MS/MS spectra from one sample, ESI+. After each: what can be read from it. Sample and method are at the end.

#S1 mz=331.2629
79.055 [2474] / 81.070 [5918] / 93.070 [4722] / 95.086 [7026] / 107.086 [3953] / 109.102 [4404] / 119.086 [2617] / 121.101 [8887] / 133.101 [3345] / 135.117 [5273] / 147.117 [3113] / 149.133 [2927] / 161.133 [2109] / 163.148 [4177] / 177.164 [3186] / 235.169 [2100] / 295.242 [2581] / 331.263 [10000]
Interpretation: Tentatively the lipid FA 22:4;O (C22H36O3, [M+H-H2O]+). Confidence 0.81. RT = 10.7 min.
Fragment ions: m/z 79.055 C6H7+ | m/z 81.070 C6H9+ | m/z 93.070 C7H9+ | m/z 95.086 C7H11+ | m/z 107.086 C8H11+ | m/z 109.102 C8H13+ | m/z 119.086 C9H11+ | m/z 135.117 C10H15+ loss of C12H20O2 | m/z 147.117 C11H15+ loss of C11H20O2 | m/z 149.133 C11H17+ loss of C11H18O2 | m/z 161.133 C12H17+ loss of C10H18O2 | m/z 163.148 C12H19+ loss of C10H16O2 | m/z 177.164 C13H21+ loss of C9H14O2 | m/z 235.169 C15H23O2+ loss of C7H12 | m/z 295.242 C22H31+ loss of 2 H2O | m/z 331.263 precursor

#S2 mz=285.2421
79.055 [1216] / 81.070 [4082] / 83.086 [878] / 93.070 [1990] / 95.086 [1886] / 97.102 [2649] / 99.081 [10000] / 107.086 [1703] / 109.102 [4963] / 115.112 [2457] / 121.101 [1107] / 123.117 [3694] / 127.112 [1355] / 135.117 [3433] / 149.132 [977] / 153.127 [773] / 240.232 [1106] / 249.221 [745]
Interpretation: C17H33O3+; most likely C17H32O3 as [M+H]+. No structure assigned. Confidence 0.85. RT = 8.9 min.
Fragment ions: m/z 79.055 C6H7+ | m/z 81.070 C6H9+ | m/z 83.086 C6H11+ | m/z 93.070 C7H9+ loss of C10H24O3 | m/z 95.086 C7H11+ loss of C10H22O3 | m/z 97.102 C7H13+ loss of C10H20O3 | m/z 99.081 C6H11O+ loss of C11H22O2 | m/z 107.086 C8H11+ loss of C9H22O3 | m/z 109.102 C8H13+ loss of C9H20O3 | m/z 115.112 C7H15O+ loss of C10H18O2 | m/z 123.117 C9H15+ loss of C8H18O3 | m/z 127.112 C8H15O+ loss of C9H18O2 | m/z 135.117 C10H15+ loss of C7H18O3 | m/z 149.132 C11H17+ loss of C6H16O3 | m/z 153.127 C10H17O+ loss of C7H16O2 | m/z 249.221 C17H29O+ loss of 2 H2O

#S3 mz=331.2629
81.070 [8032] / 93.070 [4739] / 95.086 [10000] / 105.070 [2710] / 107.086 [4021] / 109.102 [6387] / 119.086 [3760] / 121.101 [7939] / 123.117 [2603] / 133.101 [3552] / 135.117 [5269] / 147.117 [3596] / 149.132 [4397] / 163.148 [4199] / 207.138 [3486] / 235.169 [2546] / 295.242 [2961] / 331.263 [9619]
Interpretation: Tentatively the lipid FA 22:4;O (C22H36O3, [M+H-H2O]+). Confidence 0.81. RT = 11.3 min.
Fragment ions: m/z 81.070 C6H9+ | m/z 93.070 C7H9+ | m/z 95.086 C7H11+ | m/z 105.070 C8H9+ | m/z 107.086 C8H11+ | m/z 109.102 C8H13+ | m/z 119.086 C9H11+ | m/z 123.117 C9H15+ | m/z 135.117 C10H15+ loss of C12H20O2 | m/z 147.117 C11H15+ loss of C11H20O2 | m/z 149.132 C11H17+ loss of C11H18O2 | m/z 163.148 C12H19+ loss of C10H16O2 | m/z 207.138 C13H19O2+ loss of C9H16 | m/z 235.169 C15H23O2+ loss of C7H12 | m/z 295.242 C22H31+ loss of 2 H2O | m/z 331.263 precursor

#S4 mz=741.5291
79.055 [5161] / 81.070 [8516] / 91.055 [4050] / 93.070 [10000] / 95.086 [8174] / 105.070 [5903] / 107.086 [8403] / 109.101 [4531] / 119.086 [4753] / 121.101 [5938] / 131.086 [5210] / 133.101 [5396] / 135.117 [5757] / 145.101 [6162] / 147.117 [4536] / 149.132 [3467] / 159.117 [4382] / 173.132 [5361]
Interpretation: Tentative composition C45H73O8+. Confidence 0.57. RT = 10.1 min.
Fragment ions: m/z 79.055 C6H7+ | m/z 81.070 C6H9+ | m/z 91.055 C7H7+ | m/z 93.070 C7H9+ | m/z 95.086 C7H11+ | m/z 105.070 C8H9+ | m/z 107.086 C8H11+ | m/z 109.101 C8H13+ | m/z 119.086 C9H11+ | m/z 135.117 C10H15+ | m/z 147.117 C11H15+ | m/z 149.132 C11H17+ | m/z 159.117 C12H15+ | m/z 173.132 C13H17+

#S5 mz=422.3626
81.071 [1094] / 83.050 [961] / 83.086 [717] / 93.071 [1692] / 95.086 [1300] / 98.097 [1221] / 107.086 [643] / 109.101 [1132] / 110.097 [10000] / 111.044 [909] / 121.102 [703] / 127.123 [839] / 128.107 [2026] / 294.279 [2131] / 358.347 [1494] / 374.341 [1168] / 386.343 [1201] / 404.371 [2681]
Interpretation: Tentative composition C26H48NO3+. Confidence 0.88. RT = 11.2 min.
Structure candidates for C26H44O3 [M+NH4]+, most likely first: 0.06 CC(O)CCCC(C)C1CCC2C(=CC=C3CC(O)C(C)C(O)C3)CCCC21C | 0.05 CC(CCCC(C)(C)O)C1CCC2C(=CC=C3CC(O)CC(O)C3)CCCC21C | 0.89 other
Fragment ions: m/z 81.071 C6H9+ | m/z 83.050 C5H7O+ | m/z 83.086 C6H11+ | m/z 93.071 C7H9+ | m/z 95.086 C7H11+ | m/z 98.097 C6H12N+ | m/z 107.086 C8H11+ | m/z 109.101 C8H13+ | m/z 110.097 C7H12N+ | m/z 111.044 C6H7O2+ | m/z 128.107 C7H14NO+ | m/z 294.279 C19H36NO+ loss of C7H12O2 | m/z 358.347 C25H44N+ loss of CH2O2 + H2O | m/z 386.343 C26H44NO+ loss of 2 H2O

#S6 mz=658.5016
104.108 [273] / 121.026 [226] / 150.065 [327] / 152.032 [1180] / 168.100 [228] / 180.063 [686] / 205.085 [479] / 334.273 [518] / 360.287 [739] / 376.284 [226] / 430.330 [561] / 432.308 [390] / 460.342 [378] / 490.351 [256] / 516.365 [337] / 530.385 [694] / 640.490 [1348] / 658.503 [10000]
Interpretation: Small ions: 104.108 C5H14NO+. Formula candidates: C38H69NNaO6+ 0.14. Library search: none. RT = 13.0 min

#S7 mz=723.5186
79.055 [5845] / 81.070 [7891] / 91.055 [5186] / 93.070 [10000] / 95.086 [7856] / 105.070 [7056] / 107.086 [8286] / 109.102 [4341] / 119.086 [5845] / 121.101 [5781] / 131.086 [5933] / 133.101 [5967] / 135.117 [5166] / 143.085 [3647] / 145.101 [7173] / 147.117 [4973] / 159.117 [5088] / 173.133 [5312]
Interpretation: Small ions: 173.133 C13H17+, 159.117 C12H15+, 147.117 C11H15+, 143.085 C11H11+, 135.117 C10H15+, 119.086 C9H11+, 109.102 C8H13+, 107.086 C8H11+, 105.070 C8H9+, 95.086 C7H11+, 93.070 C7H9+, 91.055 C7H7+. No confident formula. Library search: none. RT = 10.1 min

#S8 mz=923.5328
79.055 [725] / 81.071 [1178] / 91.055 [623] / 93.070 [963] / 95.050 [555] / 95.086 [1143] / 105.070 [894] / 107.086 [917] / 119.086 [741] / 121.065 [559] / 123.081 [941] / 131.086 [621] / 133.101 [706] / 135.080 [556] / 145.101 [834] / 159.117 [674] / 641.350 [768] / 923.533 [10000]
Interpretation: Tentative composition C47H80NaO16+. Confidence 0.58. RT = 9.5 min.
Fragment ions: m/z 79.055 C6H7+ | m/z 81.071 C6H9+ | m/z 91.055 C7H7+ | m/z 93.070 C7H9+ | m/z 95.050 C6H7O+ | m/z 95.086 C7H11+ | m/z 105.070 C8H9+ | m/z 107.086 C8H11+ | m/z 119.086 C9H11+ | m/z 121.065 C8H9O+ | m/z 135.080 C9H11O+ | m/z 159.117 C12H15+ | m/z 641.350 C31H54NaO12+ | m/z 923.533 precursor

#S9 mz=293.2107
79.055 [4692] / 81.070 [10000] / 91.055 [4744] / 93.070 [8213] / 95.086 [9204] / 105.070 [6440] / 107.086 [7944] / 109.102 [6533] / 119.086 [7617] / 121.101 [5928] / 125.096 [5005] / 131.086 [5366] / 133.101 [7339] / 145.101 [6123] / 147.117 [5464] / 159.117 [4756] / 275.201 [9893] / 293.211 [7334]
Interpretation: C18H29O3+; most likely C18H28O3 as [M+H]+. No structure assigned. Confidence 0.84. RT = 9.2 min.
Structure candidates for C18H28O3 [M+H]+, most likely first: 0.07 FA 18:4+1O, CCC=CCC1C(=O)C=CC1CCCCCCCC(=O)O | 0.03 12,13(S)-EOTrE, CCC=CCC1OC1=CC=CCCCCCCCC(=O)O | 0.90 other
Fragment ions: m/z 79.055 C6H7+ | m/z 81.070 C6H9+ | m/z 91.055 C7H7+ | m/z 93.070 C7H9+ | m/z 95.086 C7H11+ loss of C11H18O3 | m/z 105.070 C8H9+ loss of C10H20O3 | m/z 107.086 C8H11+ loss of C10H18O3 | m/z 109.102 C8H13+ loss of C10H16O3 | m/z 119.086 C9H11+ loss of C9H18O3 | m/z 125.096 C8H13O+ loss of C10H16O2 | m/z 147.117 C11H15+ loss of C7H14O3 | m/z 159.117 C12H15+ loss of C6H14O3 | m/z 275.201 C18H27O2+ loss of H2O | m/z 293.211 precursor

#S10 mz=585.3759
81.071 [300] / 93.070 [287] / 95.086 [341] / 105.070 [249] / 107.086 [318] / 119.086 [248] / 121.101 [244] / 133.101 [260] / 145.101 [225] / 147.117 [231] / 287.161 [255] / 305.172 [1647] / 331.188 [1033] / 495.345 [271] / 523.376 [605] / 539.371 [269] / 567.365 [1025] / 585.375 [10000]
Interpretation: Tentative composition C33H54NaO7+. Confidence 0.82. RT = 10.8 min.
Fragment ions: m/z 81.071 C6H9+ | m/z 93.070 C7H9+ | m/z 95.086 C7H11+ | m/z 105.070 C8H9+ | m/z 107.086 C8H11+ | m/z 119.086 C9H11+ | m/z 147.117 C11H15+ | m/z 287.161 C16H24NaO3+ | m/z 305.172 C16H26NaO4+ | m/z 331.188 C18H28NaO4+ | m/z 495.345 C30H48NaO4+ loss of C3H6O3 | m/z 523.376 C32H52NaO4+ loss of CH2O3 | m/z 539.371 C32H52NaO5+ loss of CH2O2 | m/z 567.365 C33H52NaO6+ loss of H2O | m/z 585.375 precursor

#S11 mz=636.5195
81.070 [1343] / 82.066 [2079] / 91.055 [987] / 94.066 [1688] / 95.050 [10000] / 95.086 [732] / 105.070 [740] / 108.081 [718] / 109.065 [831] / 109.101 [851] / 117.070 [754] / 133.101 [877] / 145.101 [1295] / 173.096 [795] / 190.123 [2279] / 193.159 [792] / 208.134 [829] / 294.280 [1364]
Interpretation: Formula candidates: C38H70NO6+ 0.85. Under C38H70NO6+: fragments: 294.280 C19H36NO+, 208.134 C12H18NO2+, 193.159 C13H21O+, 190.123 C12H16NO+, 173.096 C12H13O+, 117.070 C9H9+, 109.101 C8H13+, 109.065 C7H9O+, 105.070 C8H9+, 95.086 C7H11+, 95.050 C6H7O+, 91.055 C7H7+, 81.070 C6H9+. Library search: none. RT = 13.0 min

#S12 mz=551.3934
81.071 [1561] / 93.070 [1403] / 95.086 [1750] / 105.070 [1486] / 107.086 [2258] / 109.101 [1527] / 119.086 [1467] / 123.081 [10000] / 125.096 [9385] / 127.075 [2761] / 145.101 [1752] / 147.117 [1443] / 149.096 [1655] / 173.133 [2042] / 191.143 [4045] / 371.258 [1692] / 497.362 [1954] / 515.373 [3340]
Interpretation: Tentative composition C32H55O7+. Confidence 0.90. RT = 10.0 min.
Fragment ions: m/z 81.071 C6H9+ | m/z 93.070 C7H9+ | m/z 95.086 C7H11+ | m/z 105.070 C8H9+ | m/z 107.086 C8H11+ | m/z 109.101 C8H13+ | m/z 119.086 C9H11+ | m/z 125.096 C8H13O+ | m/z 127.075 C7H11O2+ | m/z 147.117 C11H15+ | m/z 149.096 C10H13O+ | m/z 173.133 C13H17+ | m/z 191.143 C13H19O+ | m/z 497.362 C32H49O4+ loss of 3 H2O | m/z 515.373 C32H51O5+ loss of 2 H2O

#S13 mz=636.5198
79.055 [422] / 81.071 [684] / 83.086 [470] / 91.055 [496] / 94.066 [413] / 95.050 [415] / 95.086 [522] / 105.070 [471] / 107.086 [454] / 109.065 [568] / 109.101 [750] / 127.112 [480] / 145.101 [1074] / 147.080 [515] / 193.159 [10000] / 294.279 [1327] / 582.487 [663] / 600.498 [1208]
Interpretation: C38H70NO6+; most likely C38H69NO6 as [M+H]+. No structure assigned. Confidence 0.85. RT = 11.8 min.
Fragment ions: m/z 79.055 C6H7+ | m/z 81.071 C6H9+ | m/z 83.086 C6H11+ | m/z 91.055 C7H7+ | m/z 94.066 C6H8N+ | m/z 95.050 C6H7O+ | m/z 95.086 C7H11+ | m/z 105.070 C8H9+ | m/z 107.086 C8H11+ | m/z 109.065 C7H9O+ | m/z 109.101 C8H13+ | m/z 127.112 C8H15O+ | m/z 147.080 C10H11O+ | m/z 193.159 C13H21O+ | m/z 294.279 C19H36NO+ | m/z 600.498 C38H66NO4+ loss of 2 H2O

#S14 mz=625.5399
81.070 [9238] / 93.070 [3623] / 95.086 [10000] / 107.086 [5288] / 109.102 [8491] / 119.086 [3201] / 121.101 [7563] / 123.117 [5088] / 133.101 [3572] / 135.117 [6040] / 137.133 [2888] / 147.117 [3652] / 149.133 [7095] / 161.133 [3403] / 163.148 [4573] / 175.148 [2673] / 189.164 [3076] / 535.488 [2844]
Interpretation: Small ions: 163.148 C12H19+, 161.133 C12H17+, 149.133 C11H17+, 147.117 C11H15+, 137.133 C10H17+, 135.117 C10H15+, 123.117 C9H15+, 119.086 C9H11+, 109.102 C8H13+, 107.086 C8H11+, 95.086 C7H11+, 93.070 C7H9+. No confident formula. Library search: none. RT = 9.2 min

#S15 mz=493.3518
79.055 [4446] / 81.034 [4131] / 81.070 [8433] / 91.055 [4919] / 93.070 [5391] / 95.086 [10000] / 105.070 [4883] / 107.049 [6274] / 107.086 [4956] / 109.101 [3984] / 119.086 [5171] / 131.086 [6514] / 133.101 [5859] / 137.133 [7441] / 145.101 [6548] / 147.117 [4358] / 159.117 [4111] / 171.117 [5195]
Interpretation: C29H49O6+; most likely C29H48O6 as [M+H]+. No structure assigned. Confidence 0.85. RT = 9.2 min.
Fragment ions: m/z 79.055 C6H7+ | m/z 81.034 C5H5O+ | m/z 81.070 C6H9+ | m/z 91.055 C7H7+ | m/z 93.070 C7H9+ | m/z 95.086 C7H11+ | m/z 105.070 C8H9+ | m/z 107.049 C7H7O+ | m/z 107.086 C8H11+ | m/z 109.101 C8H13+ | m/z 119.086 C9H11+ | m/z 137.133 C10H17+ | m/z 147.117 C11H15+ | m/z 159.117 C12H15+ | m/z 171.117 C13H15+

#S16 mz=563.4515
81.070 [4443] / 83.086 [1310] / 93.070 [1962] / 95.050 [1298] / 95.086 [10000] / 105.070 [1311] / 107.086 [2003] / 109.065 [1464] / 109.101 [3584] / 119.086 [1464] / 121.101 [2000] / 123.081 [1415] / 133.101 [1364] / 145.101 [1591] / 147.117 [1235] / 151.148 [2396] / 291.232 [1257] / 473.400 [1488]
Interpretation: Small ions: 151.148 C11H19+, 147.117 C11H15+, 119.086 C9H11+, 109.101 C8H13+, 109.065 C7H9O+, 107.086 C8H11+, 105.070 C8H9+, 95.086 C7H11+, 95.050 C6H7O+, 93.070 C7H9+, 83.086 C6H11+. No confident formula. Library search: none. RT = 9.1 min

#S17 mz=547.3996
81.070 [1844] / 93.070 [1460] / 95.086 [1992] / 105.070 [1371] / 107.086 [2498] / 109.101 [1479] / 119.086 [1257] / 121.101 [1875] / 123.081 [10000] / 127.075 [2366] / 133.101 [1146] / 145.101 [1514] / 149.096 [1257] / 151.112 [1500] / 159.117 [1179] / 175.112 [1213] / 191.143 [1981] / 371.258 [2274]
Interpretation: C33H55O6+; most likely C33H54O6 as [M+H]+. No structure assigned. Confidence 0.82. RT = 10.3 min.
Fragment ions: m/z 81.070 C6H9+ | m/z 93.070 C7H9+ | m/z 95.086 C7H11+ | m/z 105.070 C8H9+ | m/z 107.086 C8H11+ | m/z 109.101 C8H13+ | m/z 119.086 C9H11+ | m/z 127.075 C7H11O2+ | m/z 149.096 C10H13O+ | m/z 151.112 C10H15O+ | m/z 159.117 C12H15+ | m/z 175.112 C12H15O+ | m/z 191.143 C13H19O+ | m/z 371.258 C24H35O3+ loss of C9H20O3

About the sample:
Source given for the study: environmental samples
Instrument: Q Exactive
Setting: sea foam
Material: seawater dissolved organic matter
Extract: PPL solid-phase extraction
Project: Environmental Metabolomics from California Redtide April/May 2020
